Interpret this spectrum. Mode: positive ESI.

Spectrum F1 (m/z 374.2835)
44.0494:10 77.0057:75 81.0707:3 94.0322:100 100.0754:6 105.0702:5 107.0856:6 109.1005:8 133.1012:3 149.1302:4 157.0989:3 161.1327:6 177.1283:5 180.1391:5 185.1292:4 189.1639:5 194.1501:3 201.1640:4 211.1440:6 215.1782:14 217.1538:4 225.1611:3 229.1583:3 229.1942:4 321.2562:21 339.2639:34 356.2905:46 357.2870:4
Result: Low-mass fragments fit 161.1327 C12H17+, 107.0856 C8H11+, 44.0494 C2H6N+. No formula scored well. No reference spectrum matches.

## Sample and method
Source: Homo sapiens
Mass spectrometer: 6545 Q-TOF LC/MS
Project: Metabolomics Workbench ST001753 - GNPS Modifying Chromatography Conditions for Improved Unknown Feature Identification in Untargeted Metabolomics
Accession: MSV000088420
